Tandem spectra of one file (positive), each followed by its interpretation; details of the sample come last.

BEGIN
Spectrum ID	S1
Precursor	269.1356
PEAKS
  79.054 / 111 [C6H7+]
  81.070 / 169 [C6H9+]
  83.059 / 111
  84.043 / 478
  93.069 / 168 [C7H9+]
  95.084 / 154 [C7H11+]
  97.064 / 466 [C6H9O+]
  99.043 / 129 [C5H7O2+]
  101.060 / 156 [C5H9O2+]
  105.068 / 258 [C8H9+]
  107.084 / 280 [C8H11+]
  109.065 / 145 [C7H9O+]
  111.079 / 226 [C7H11O+]
  119.084 / 212 [C9H11+]
  121.063 / 128 [C8H9O+]
  121.099 / 146 [C9H13+]
  123.080 / 283 [C8H11O+]
  125.058 / 986 [C7H9O2+]
  125.095 / 121 [C8H13O+]
  130.048 / 947
  131.084 / 237 [C10H11+]
  135.080 / 125 [C9H11O+]
  143.084 / 117 [C11H11+]
  145.100 / 356 [C11H13+]
  147.077 / 230
  147.115 / 128 [C11H15+]
  149.095 / 754 [C10H13O+]
  163.111 / 322 [C11H15O+]
  167.105 / 214 [C10H15O2+]
  173.095 / 212 [C12H13O+]
  189.125 / 180 [C13H17O+]
  191.104 / 496 [C12H15O2+]
  207.137 / 118 [C13H19O2+]
  209.115 / 999 [C12H17O3+]
  249.144 / 300
  267.154 / 984
END
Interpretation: Tentative composition C14H21O5+. RT 3.5 min.

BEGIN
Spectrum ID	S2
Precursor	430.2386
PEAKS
  81.069 / 35
  84.080 / 37
  99.043 / 61 [C5H7O2+]
  102.090 / 65 [C5H12NO+]
  115.038 / 128 [C5H7O3+ (piece *C(=O)CCC(=O)OC)]
  123.115 / 172 [C9H15+]
  159.064 / 328 [C7H11O4+ (piece *CCOC(=O)CCC(=O)OC)]
  176.090 / 35
  216.121 / 999 [C10H18NO4+]
  217.124 / 126
  242.137 / 63 [C12H20NO4+]
  430.240 / 106 [C21H36NO8+ (precursor)]
END
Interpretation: Likely COC(=O)CCC(=O)OCCN1C(C)(C)CC(OC(=O)CCC(=O)OC)CC1(C)C (C21H35NO8, [M+H]+). Class: Carboxylic acids and derivatives. RT 3.4 min.
Structure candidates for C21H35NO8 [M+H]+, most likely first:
  COC(=O)CCC(=O)OCCN1C(C)(C)CC(OC(=O)CCC(=O)OC)CC1(C)C (0.78)
  something else (0.22)

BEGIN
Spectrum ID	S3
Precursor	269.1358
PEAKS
  81.069 / 64 [C6H9+]
  93.069 / 97 [C7H9+]
  95.085 / 98 [C7H11+]
  97.064 / 229 [C6H9O+]
  101.059 / 101 [C5H9O2+]
  105.068 / 82
  107.084 / 97 [C8H11+]
  109.065 / 76 [C7H9O+]
  111.080 / 139 [C7H11O+]
  121.063 / 59 [C8H9O+]
  121.100 / 122 [C9H13+]
  123.044 / 62 [C7H7O2+]
  123.079 / 164 [C8H11O+]
  125.058 / 637 [C7H9O2+]
  127.074 / 72 [C7H11O2+]
  131.083 / 146 [C10H11+]
  133.100 / 60 [C10H13+]
  135.079 / 93 [C9H11O+]
  139.075 / 67 [C8H11O2+]
  145.100 / 191 [C11H13+]
  147.115 / 85 [C11H15+]
  149.094 / 363 [C10H13O+]
  161.095 / 60 [C11H13O+]
  163.110 / 157 [C11H15O+]
  167.105 / 92 [C10H15O2+]
  171.115 / 57 [C13H15+]
  173.094 / 118 [C12H13O+]
  189.127 / 70 [C13H17O+]
  191.106 / 275 [C12H15O2+]
  193.131 / 88
  207.140 / 88
  209.116 / 375 [C12H17O3+]
  210.120 / 79
  231.151 / 93
  249.145 / 258
  267.155 / 999
END
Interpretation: Tentative composition C14H21O5+. RT 3.5 min.

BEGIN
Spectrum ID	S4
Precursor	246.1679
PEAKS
  79.055 / 50 [C6H7+]
  81.068 / 92 [C6H9+]
  93.070 / 62 [C7H9+]
  95.085 / 145 [C7H11+]
  97.063 / 207 [C6H9O+]
  99.079 / 76 [C6H11O+]
  105.069 / 65 [C8H9+]
  107.084 / 52 [C8H11+]
  109.100 / 57 [C8H13+]
  111.082 / 45 [C7H11O+]
  113.058 / 63 [C6H9O2+]
  119.085 / 40
  121.063 / 167 [C8H9O+]
  123.079 / 94 [C8H11O+]
  123.113 / 56
  125.059 / 999 [C7H9O2+]
  126.063 / 52
  129.069 / 31
  132.080 / 35
  133.061 / 37
  133.099 / 118 [C10H13+]
  134.096 / 40
  137.131 / 74 [C10H17+]
  139.075 / 41
  146.093 / 31
  147.115 / 121 [C11H15+]
  151.112 / 63 [C10H15O+]
  159.089 / 72
  165.126 / 374 [C11H17O+]
  175.110 / 78 [C12H15O+]
  183.136 / 197 [C11H19O2+]
  193.122 / 368 [C12H17O2+]
  211.132 / 235 [C12H19O3+]
END
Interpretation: Tentative composition C12H24NO4+. A better scan would help confirm this. RT 3.2 min.

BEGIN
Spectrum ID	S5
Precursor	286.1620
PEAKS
  95.085 / 61 [C7H11+]
  97.064 / 195 [C6H9O+]
  101.058 / 123 [C5H9O2+]
  105.069 / 65 [C8H9+]
  111.079 / 114 [C7H11O+]
  114.066 / 86
  121.064 / 85 [C8H9O+]
  123.079 / 92 [C8H11O+]
  125.058 / 999 [C7H9O2+]
  126.062 / 74
  127.075 / 145 [C7H11O2+]
  131.084 / 60 [C10H11+]
  135.079 / 65 [C9H11O+]
  139.075 / 161 [C8H11O2+]
  139.111 / 67 [C9H15O+]
  145.100 / 101 [C11H13+]
  149.095 / 63 [C10H13O+]
  151.074 / 66 [C9H11O2+]
  163.112 / 103 [C11H15O+]
  173.093 / 72
  181.123 / 80 [C11H17O2+]
  183.113 / 98
  187.109 / 96 [C13H15O+]
  191.104 / 148 [C12H15O2+]
  205.120 / 134 [C13H17O2+]
  206.163 / 181
  209.116 / 489 [C12H17O3+]
  210.118 / 67
  215.105 / 61 [C14H15O2+]
  223.131 / 62 [C13H19O3+]
  233.115 / 100 [C14H17O3+]
  234.158 / 87
  251.125 / 260 [C14H19O4+]
  252.168 / 195
  269.136 / 93 [C14H21O5+]
  284.194 / 63
END
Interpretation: Tentative composition C14H24NO5+. RT 3.5 min.

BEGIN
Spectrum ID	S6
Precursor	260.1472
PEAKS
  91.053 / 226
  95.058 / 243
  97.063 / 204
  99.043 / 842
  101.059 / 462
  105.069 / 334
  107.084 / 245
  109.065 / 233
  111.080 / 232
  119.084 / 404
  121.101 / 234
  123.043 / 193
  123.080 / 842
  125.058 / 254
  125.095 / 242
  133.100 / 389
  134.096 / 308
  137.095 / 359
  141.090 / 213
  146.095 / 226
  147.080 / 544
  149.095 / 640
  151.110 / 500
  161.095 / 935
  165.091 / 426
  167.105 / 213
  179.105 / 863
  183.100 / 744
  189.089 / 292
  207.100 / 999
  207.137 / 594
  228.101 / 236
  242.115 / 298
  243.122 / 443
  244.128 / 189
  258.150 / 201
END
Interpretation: Formula candidates: C12H22NO5+ (95% of fragment height). Under C12H22NO5+: main product ions: 243.122 C12H19O5+, 207.100 C12H15O3+, 189.089 C12H13O2+, 183.100 C10H15O3+, 179.105 C11H15O2+, 167.105 C10H15O2+, 165.091 C10H13O2+, 161.095 C11H13O+, 151.110 C10H15O+, 149.095 C10H13O+, 147.080 C10H11O+, 141.090 C8H13O2+, 137.095 C9H13O+, 133.100 C10H13+, 125.095 C8H13O+, 125.058 C7H9O2+, 123.080 C8H11O+, 123.043 C7H7O2+, 121.101 C9H13+, 119.084 C9H11+, 111.080 C7H11O+, 109.065 C7H9O+, 107.084 C8H11+, 105.069 C8H9+, 101.059 C5H9O2+, 99.043 C5H7O2+, 97.063 C6H9O+, 91.053 C7H7+. RT 3.2 min.

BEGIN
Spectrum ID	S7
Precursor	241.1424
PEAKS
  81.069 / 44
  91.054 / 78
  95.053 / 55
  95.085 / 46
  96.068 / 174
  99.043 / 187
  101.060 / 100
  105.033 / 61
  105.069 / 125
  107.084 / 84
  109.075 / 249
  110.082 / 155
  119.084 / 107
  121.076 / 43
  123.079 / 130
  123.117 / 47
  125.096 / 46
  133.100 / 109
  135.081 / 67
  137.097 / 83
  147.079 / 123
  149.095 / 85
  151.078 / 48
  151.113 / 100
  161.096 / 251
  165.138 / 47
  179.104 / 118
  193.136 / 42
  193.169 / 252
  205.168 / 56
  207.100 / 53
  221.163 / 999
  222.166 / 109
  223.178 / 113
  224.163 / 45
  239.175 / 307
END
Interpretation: Fragments with one fitting formula: 151.113 C10H15O+, 137.097 C9H13O+. RT 3.2 min.

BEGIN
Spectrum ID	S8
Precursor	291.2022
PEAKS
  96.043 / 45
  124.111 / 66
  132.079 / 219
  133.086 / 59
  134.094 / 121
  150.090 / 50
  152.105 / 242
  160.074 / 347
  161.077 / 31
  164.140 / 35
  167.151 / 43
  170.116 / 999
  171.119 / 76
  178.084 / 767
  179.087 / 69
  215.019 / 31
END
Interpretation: Formula candidates: C12H27N4O4+ (84% of fragment height). Top candidate: [M+H]+ of C12H26N4O4. Under C12H27N4O4+: main product ions: 178.084 C5H12N3O4+, 133.086 C6H13O3+, 132.079 C9H10N+, 124.111 C8H14N+. RT 3.7 min.

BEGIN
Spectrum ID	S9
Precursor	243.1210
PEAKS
  79.054 / 119 [C6H7+]
  81.069 / 207 [C6H9+]
  91.054 / 160 [C7H7+]
  93.069 / 194 [C7H9+]
  95.084 / 299 [C7H11+]
  97.064 / 305 [C6H9O+]
  99.081 / 143 [C6H11O+]
  101.060 / 154 [C5H9O2+]
  105.069 / 231 [C8H9+]
  107.083 / 163
  109.063 / 174 [C7H9O+]
  119.084 / 197 [C9H11+]
  121.064 / 156 [C8H9O+]
  121.100 / 124 [C9H13+]
  122.060 / 140
  123.044 / 181 [C7H7O2+]
  123.078 / 268 [C8H11O+]
  125.059 / 999 [C7H9O2+]
  133.100 / 199 [C10H13+]
  137.094 / 143 [C9H13O+]
  147.080 / 217 [C10H11O+]
  147.116 / 189 [C11H15+]
  149.095 / 224 [C10H13O+]
  151.111 / 137 [C10H15O+]
  161.094 / 379 [C11H13O+]
  163.111 / 120 [C11H15O+]
  165.090 / 155 [C10H13O2+]
  165.127 / 167 [C11H17O+]
  179.153 / 152
  183.101 / 257 [C10H15O3+]
  183.137 / 175
  193.121 / 281
  198.113 / 139
  207.099 / 187 [C12H15O3+]
  207.136 / 124
  211.132 / 197
END
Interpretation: Tentative composition C12H19O5+. RT 3.2 min.

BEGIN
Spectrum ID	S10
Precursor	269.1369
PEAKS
  81.069 / 101 [C6H9+]
  91.054 / 59 [C7H7+]
  93.070 / 97 [C7H9+]
  95.085 / 222 [C7H11+]
  97.065 / 73 [C6H9O+]
  105.068 / 85 [C8H9+]
  107.084 / 115 [C8H11+]
  109.074 / 65
  114.066 / 72
  119.085 / 68 [C9H11+]
  121.098 / 72
  123.079 / 188 [C8H11O+]
  125.058 / 67 [C7H9O2+]
  125.095 / 78 [C8H13O+]
  129.053 / 120 [C6H9O3+]
  131.084 / 96 [C10H11+]
  133.100 / 63 [C10H13+]
  135.079 / 159 [C9H11O+]
  137.070 / 71
  141.090 / 59 [C8H13O2+]
  145.102 / 96 [C11H13+]
  147.114 / 58
  149.095 / 110 [C10H13O+]
  173.095 / 102 [C12H13O+]
  175.111 / 87 [C12H15O+]
  187.110 / 63 [C13H15O+]
  189.129 / 73
  191.109 / 59
  223.179 / 111
  233.161 / 67
  249.164 / 64
  251.172 / 96
  253.189 / 59
  267.116 / 68
  267.155 / 999
  269.133 / 58
END
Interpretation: Tentative composition C14H21O5+. A better scan would help confirm this. RT 3.2 min.

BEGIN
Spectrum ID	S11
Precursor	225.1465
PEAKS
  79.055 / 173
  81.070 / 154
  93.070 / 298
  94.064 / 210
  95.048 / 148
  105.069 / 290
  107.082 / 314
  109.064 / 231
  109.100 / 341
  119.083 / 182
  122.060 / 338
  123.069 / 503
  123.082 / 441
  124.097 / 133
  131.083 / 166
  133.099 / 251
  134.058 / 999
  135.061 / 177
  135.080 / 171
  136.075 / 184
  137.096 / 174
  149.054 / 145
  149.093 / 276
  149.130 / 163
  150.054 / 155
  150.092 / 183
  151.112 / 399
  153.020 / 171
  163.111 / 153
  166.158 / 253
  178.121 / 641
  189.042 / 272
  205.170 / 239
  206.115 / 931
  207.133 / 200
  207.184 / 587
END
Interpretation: The ion is C13H21O3+. A better scan would help confirm this. Some main peaks are unassigned, so the spectrum may be mixed. RT 3.5 min.

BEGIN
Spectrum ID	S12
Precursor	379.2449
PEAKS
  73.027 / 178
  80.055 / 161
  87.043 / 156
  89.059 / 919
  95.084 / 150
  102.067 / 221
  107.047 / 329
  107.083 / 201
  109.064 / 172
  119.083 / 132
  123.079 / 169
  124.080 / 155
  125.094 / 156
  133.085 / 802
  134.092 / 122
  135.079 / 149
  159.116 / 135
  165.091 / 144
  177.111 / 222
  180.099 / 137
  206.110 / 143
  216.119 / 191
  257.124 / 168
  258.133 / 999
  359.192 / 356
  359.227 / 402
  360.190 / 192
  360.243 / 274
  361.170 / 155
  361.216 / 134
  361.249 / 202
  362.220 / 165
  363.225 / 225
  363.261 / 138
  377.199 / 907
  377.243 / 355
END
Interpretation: Losses from the precursor: NH3 to 362.220. Fragments with one fitting formula: 89.059 C4H9O2+, 87.043 C4H7O2+, 73.027 C3H5O2+. Commonly read as 89.059 (polyethylene glycol unit), though other structures fit. RT 3.6 min.

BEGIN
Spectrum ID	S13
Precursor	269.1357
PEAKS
  79.054 / 117 [C6H7+]
  84.044 / 106
  93.069 / 165 [C7H9+]
  95.048 / 108 [C6H7O+]
  95.084 / 125 [C7H11+]
  97.064 / 427 [C6H9O+]
  101.059 / 193 [C5H9O2+]
  105.068 / 176 [C8H9+]
  107.085 / 201 [C8H11+]
  109.065 / 178 [C7H9O+]
  111.080 / 154 [C7H11O+]
  119.084 / 162 [C9H11+]
  121.063 / 127 [C8H9O+]
  121.100 / 149 [C9H13+]
  123.079 / 276 [C8H11O+]
  125.058 / 922 [C7H9O2+]
  130.050 / 319
  131.084 / 148 [C10H11+]
  135.079 / 143 [C9H11O+]
  139.074 / 132 [C8H11O2+]
  145.099 / 315 [C11H13+]
  147.077 / 181
  147.115 / 120 [C11H15+]
  149.095 / 751 [C10H13O+]
  163.111 / 301 [C11H15O+]
  167.105 / 187 [C10H15O2+]
  173.094 / 197 [C12H13O+]
  189.126 / 113 [C13H17O+]
  191.104 / 566 [C12H15O2+]
  205.119 / 110
  207.137 / 177 [C13H19O2+]
  209.116 / 999 [C12H17O3+]
  210.119 / 136
  249.146 / 291
  267.154 / 773
  267.205 / 108
END
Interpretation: Tentative composition C14H21O5+. RT 3.5 min.

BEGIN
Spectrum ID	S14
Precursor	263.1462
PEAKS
  79.053 / 177 [C6H7+]
  81.069 / 181 [C6H9+]
  83.048 / 81 [C5H7O+]
  83.085 / 388 [C6H11+]
  91.054 / 73 [C7H7+]
  93.068 / 82 [C7H9+]
  95.085 / 107 [C7H11+]
  97.064 / 86 [C6H9O+]
  97.100 / 801 [C7H13+]
  99.043 / 132 [C5H7O2+]
  101.096 / 65 [C6H13O+]
  105.069 / 78 [C8H9+]
  107.084 / 365 [C8H11+]
  109.063 / 57 [C7H9O+]
  109.100 / 142 [C8H13+]
  111.078 / 75
  119.084 / 61 [C9H11+]
  121.099 / 66 [C9H13+]
  123.079 / 335 [C8H11O+]
  125.095 / 999 [C8H13O+]
  126.098 / 79
  131.084 / 59 [C10H11+]
  133.099 / 160 [C10H13+]
  135.079 / 198 [C9H11O+]
  141.089 / 80 [C8H13O2+]
  149.130 / 74 [C11H17+]
  151.111 / 357 [C10H15O+]
  153.090 / 155 [C9H13O2+]
  171.100 / 252 [C9H15O3+]
  189.110 / 388 [C9H17O4+]
  191.140 / 111
  209.152 / 271
  210.156 / 57
  227.124 / 293
  243.148 / 81
  245.136 / 123 [C12H21O5+]
END
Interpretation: Tentatively the lipid MG 9:1;O2 (C12H22O6, [M+H]+). A better scan would help confirm this. RT 3.4 min.

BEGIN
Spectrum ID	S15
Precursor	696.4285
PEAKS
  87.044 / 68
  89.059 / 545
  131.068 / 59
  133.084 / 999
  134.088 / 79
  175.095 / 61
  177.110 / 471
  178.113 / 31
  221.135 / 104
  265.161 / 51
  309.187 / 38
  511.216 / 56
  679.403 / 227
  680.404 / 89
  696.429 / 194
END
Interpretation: Losses from the precursor: NH3 to 679.403. Fragments with one fitting formula: 89.059 C4H9O2+, 87.044 C4H7O2+. Commonly read as 89.059 (polyethylene glycol unit), though other structures fit. RT 3.5 min.

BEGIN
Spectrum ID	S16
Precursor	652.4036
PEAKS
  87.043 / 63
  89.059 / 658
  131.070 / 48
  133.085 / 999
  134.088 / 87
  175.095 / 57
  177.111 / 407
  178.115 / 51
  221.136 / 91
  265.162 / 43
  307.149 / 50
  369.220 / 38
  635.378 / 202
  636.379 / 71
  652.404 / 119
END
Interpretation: Losses from the precursor: NH3 to 635.378. Fragments with one fitting formula: 89.059 C4H9O2+, 87.043 C4H7O2+. Commonly read as 89.059 (polyethylene glycol unit), though other structures fit. RT 3.5 min.

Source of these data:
Organism or sample type: Homo sapiens
Mass spectrometer: impact
Method: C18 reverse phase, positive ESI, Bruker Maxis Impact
Material: feces
Clinical group: healthy
Extract: methanol-water (1:1)
Study: SEED Grants - - Fecal
Tags: GNPS, SEED Grants, Metabolomics, Fecal
Repository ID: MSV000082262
